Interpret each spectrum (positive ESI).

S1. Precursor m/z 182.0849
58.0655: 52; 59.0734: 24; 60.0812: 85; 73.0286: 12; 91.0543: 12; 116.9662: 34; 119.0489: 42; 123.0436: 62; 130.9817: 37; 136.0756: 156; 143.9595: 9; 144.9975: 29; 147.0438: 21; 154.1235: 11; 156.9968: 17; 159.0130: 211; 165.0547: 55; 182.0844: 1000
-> Low-mass fragments fit 60.0812 C3H10N+, 58.0655 C3H8N+. Elutes at 0.4 min.

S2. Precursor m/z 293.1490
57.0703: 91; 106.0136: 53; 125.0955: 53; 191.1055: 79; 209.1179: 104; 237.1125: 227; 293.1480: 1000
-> Tentative formulas, best first: C15H21N2O4+ 0.17. Low-mass fragments fit 57.0703 C4H9+. Elutes at 6.6 min.

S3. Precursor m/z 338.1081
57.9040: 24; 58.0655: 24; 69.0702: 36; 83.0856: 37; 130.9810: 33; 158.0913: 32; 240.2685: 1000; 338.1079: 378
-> Ion formula probably C18H18NaO5+. What was isolated is the M+1 isotope of that ion. Elutes at 6.8 min.

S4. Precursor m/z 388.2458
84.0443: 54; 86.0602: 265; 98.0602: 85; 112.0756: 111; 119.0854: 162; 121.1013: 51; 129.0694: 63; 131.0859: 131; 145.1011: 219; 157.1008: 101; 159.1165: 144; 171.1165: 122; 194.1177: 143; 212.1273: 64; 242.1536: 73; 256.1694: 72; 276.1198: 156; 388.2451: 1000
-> Low-mass fragments fit 171.1165 C13H15+, 159.1165 C12H15+, 157.1008 C12H13+, 145.1011 C11H13+, 131.0859 C10H11+, 129.0694 C10H9+, 121.1013 C9H13+, 119.0854 C9H11+, 112.0756 C6H10NO+, 98.0602 C5H8NO+, 86.0602 C4H8NO+, 84.0443 C4H6NO+. Commonly read as 84.0443 (glutamate or glutamine fragment), though other structures fit. Elutes at 7.5 min.

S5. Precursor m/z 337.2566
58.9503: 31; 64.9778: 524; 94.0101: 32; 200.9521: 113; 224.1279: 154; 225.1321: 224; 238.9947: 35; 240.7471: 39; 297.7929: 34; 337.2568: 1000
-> Ion formula probably C20H34NO3+. What was isolated is the M+1 isotope of that ion. Elutes at 7.8 min.

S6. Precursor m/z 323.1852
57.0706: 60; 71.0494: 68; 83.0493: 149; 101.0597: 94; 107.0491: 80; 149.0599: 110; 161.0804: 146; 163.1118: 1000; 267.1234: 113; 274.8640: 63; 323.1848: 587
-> Ion formula probably C18H27O5+. Confidence 0.60. Elutes at 8.0 min.
Chance of each structure for C18H26O5 [M+H]+: CC(C)(C)c1cc(CCC(=O)OCC2(CO)COC2)ccc1O (in silico) 14%; not listed 86%
Peaks: 57.0706 C4H9+; 71.0494 C4H7O+; 83.0493 C5H7O+; 101.0597 C5H9O2+; 107.0491 C7H7O+; 149.0599 C9H9O2+; 161.0804 C7H13O4+; 163.1118 C11H15O+; 267.1234 C14H19O5+ (C4H8 lost); 323.1848 C18H27O5+ (precursor)

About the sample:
Source given for the study: environmental samples
Instrument: Q Exactive
Run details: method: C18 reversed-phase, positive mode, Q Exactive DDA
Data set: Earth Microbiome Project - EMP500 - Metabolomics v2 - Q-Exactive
